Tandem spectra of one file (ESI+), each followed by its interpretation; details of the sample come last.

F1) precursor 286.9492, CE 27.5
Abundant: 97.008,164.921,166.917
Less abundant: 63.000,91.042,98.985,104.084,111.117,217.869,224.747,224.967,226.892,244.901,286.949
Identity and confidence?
Reads as inorganic or metal-containing ion. Confidence 0.80. The spectrum may be mixed. tR 2012 s.

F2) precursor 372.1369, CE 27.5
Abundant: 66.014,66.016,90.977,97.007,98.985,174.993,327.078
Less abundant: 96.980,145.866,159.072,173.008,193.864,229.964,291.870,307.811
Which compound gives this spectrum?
Fragments with one fitting formula: 173.008 C6H5O6+. The spectrum may be mixed. tR 2014 s.

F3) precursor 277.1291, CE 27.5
Abundant: 157.050 [C7H9O4+]
Less abundant: 97.006,97.009,133.050 [C5H9O4+],217.107 [C10H17O5+ (loss of C2H4O2)]
Low abundance: 66.089,169.146,197.228,240.910,254.100
Which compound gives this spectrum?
Likely Triethyl citrate, CCOC(=O)CC(O)(CC(=O)OCC)C(=O)OCC (C12H20O7, [M+H]+). Likely class: Carboxylic acids and derivatives. Confidence 0.84. tR 2015 s.
Structure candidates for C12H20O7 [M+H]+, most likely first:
- Triethyl citrate, CCOC(=O)CC(O)(CC(=O)OCC)C(=O)OCC: 0.84
- something else: 0.16

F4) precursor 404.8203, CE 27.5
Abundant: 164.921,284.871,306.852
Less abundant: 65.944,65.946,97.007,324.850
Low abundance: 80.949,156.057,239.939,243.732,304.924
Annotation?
Reads as inorganic or metal-containing ion. Confidence 0.80. tR 2016 s.

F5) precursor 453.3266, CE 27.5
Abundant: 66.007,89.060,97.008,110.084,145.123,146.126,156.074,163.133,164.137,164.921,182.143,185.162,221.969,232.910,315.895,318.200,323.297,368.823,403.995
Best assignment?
Tentative composition C22H46NO8+. What was isolated is the M+1 isotope of that ion. tR 2017 s.

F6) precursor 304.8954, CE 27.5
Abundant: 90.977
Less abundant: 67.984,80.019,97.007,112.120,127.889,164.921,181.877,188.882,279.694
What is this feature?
Reads as inorganic or metal-containing ion. A better scan would help confirm this. Confidence 0.78. tR 2017 s.

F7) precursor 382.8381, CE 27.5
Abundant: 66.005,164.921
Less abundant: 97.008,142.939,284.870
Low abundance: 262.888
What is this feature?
Reads as inorganic or metal-containing ion. Confidence 0.80. tR 2019 s.

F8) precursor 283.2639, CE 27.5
Abundant: 81.071 [C6H9+],83.086 [C6H11+],89.060,95.086 [C7H11+],97.008,97.102 [C7H13+],109.102 [C8H13+],283.264 [C18H35O2+ (precursor)]
Less abundant: 57.071 [C4H9+],67.055 [C5H7+],69.071 [C5H9+],71.050 [C4H7O+],71.086 [C5H11+],85.065 [C5H9O+],93.071 [C7H9+],99.081 [C6H11O+],111.117 [C8H15+],113.097 [C7H13O+],115.069,121.102 [C9H13+],123.117 [C9H15+],126.925,133.086,135.117 [C10H15+],138.976,141.128 [C9H17O+],149.133 [C11H17+],160.865,163.148,164.051,164.921
Annotation?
C18H35O2+; most likely C18H34O2 as [M+H]+. No structure assigned. Confidence 0.78. tR 2020 s.

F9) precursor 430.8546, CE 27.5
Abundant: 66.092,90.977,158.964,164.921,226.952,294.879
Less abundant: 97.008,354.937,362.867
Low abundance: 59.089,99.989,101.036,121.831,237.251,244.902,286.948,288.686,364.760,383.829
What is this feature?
Reads as inorganic or metal-containing ion. Confidence 0.80. tR 2020 s.

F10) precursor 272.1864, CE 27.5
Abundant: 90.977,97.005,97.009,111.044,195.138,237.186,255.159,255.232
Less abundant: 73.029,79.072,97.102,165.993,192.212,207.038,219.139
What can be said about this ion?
Precursor loses NH3 to 255.159. Fragments with one fitting formula: 111.044 C6H7O2+. The spectrum may be mixed. tR 2020 s.

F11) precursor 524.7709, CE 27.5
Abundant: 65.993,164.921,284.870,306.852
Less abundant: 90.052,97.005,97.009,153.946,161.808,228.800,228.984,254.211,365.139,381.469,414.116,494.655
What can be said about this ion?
Reads as inorganic or metal-containing ion. Confidence 0.80. tR 2021 s.

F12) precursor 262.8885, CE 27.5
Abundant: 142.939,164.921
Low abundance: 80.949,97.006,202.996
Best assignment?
Reads as inorganic or metal-containing ion. Confidence 0.80. tR 2024 s.

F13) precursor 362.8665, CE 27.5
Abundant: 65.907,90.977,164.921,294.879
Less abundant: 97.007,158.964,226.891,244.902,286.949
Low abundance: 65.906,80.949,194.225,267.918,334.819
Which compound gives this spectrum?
Reads as inorganic or metal-containing ion. Confidence 0.80. tR 2027 s.

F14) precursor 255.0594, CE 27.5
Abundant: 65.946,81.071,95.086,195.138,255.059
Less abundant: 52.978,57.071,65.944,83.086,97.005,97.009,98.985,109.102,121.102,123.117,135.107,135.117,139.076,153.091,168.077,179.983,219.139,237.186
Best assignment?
Unknown. The spectrum may be mixed. tR 2027 s.

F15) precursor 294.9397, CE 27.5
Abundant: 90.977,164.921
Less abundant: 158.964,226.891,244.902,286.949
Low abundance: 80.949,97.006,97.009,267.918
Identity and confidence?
Reads as inorganic or metal-containing ion. A better scan would help confirm this. Confidence 0.78. The spectrum may be mixed. tR 2028 s.

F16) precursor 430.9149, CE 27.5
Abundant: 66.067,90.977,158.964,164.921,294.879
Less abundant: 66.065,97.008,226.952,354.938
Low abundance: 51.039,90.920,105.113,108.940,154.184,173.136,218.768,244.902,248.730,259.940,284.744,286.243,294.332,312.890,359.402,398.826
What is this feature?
Reads as inorganic or metal-containing ion. Confidence 0.80. The spectrum may be mixed. tR 2029 s.

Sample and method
Species: Homo sapiens
Mass spectrometer: Thermo Q Exactive Orbitrap
Material: Adipocyte spheroids
Extract: ACN phase
Method: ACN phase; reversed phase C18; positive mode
Treatment: adipogenic differentiation cocktail
Time: day 0
Strain: TERT-hWA
Title: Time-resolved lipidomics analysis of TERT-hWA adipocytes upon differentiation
